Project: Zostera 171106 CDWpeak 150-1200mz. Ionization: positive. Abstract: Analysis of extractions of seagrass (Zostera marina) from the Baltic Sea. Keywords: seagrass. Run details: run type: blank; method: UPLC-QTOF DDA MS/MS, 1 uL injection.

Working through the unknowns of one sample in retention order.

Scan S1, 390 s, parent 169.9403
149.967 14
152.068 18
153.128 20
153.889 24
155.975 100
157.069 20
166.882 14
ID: Likely inorganic or metal-containing ion.

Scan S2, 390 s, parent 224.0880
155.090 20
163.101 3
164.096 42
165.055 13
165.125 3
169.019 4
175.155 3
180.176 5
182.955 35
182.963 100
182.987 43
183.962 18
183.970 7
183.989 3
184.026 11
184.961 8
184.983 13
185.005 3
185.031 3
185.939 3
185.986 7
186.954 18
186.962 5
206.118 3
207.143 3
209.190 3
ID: Likely inorganic or metal-containing ion. This scan alone may not settle the call.

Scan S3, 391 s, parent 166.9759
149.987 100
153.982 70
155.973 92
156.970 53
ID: Likely inorganic or metal-containing ion.

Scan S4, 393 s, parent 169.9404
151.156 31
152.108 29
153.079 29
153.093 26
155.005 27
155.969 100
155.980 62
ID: Likely inorganic or metal-containing ion. This scan alone may not settle the call.

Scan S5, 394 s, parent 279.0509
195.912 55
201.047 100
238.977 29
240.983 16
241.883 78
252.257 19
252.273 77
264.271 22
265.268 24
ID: Likely inorganic or metal-containing ion. This scan alone may not settle the call.

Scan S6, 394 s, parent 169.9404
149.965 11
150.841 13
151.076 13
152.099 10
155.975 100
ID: Likely inorganic or metal-containing ion.

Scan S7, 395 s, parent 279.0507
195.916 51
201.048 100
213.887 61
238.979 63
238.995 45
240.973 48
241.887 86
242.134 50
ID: Likely inorganic or metal-containing ion.

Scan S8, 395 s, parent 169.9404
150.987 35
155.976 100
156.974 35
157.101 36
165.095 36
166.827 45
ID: Likely inorganic or metal-containing ion.

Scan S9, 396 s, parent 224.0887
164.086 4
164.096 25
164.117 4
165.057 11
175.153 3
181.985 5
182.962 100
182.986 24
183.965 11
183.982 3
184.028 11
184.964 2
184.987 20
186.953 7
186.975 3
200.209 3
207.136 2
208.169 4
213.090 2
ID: Likely inorganic or metal-containing ion.

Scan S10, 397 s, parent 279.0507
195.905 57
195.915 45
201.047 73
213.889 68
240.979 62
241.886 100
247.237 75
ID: Likely inorganic or metal-containing ion.

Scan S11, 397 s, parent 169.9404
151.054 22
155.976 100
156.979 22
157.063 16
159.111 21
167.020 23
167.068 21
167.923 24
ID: Likely inorganic or metal-containing ion. This scan alone may not settle the call.

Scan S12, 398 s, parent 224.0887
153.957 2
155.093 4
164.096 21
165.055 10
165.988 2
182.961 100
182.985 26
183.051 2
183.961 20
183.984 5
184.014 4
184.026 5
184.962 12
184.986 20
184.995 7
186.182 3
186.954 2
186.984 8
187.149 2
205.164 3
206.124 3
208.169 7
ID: Likely inorganic or metal-containing ion.

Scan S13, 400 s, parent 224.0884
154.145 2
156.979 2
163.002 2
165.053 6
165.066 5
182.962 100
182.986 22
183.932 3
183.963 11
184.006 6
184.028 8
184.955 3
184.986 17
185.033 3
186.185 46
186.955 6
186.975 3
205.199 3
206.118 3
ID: Likely inorganic or metal-containing ion.

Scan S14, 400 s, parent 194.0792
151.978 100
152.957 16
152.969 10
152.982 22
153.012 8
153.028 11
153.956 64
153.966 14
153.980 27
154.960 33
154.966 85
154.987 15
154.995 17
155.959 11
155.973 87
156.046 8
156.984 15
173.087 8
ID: Likely inorganic or metal-containing ion. This scan alone may not settle the call.

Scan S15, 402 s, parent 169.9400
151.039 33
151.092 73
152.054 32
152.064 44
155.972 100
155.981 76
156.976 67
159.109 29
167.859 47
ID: Likely inorganic or metal-containing ion. This scan alone may not settle the call.

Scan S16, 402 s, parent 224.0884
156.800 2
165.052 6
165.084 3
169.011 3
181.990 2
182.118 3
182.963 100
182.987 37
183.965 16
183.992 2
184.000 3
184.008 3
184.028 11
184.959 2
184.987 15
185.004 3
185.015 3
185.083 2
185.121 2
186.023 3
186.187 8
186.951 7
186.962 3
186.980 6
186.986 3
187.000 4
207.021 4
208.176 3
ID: Likely inorganic or metal-containing ion.

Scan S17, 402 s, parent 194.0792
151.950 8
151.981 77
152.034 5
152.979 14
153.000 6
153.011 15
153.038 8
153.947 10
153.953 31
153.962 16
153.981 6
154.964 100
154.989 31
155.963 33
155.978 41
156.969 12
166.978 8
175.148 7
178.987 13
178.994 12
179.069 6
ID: Likely inorganic or metal-containing ion. This scan alone may not settle the call.

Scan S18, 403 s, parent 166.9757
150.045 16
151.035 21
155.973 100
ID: Likely inorganic or metal-containing ion. This scan alone may not settle the call.

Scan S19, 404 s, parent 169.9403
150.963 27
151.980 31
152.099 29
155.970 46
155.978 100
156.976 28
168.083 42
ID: Likely inorganic or metal-containing ion.
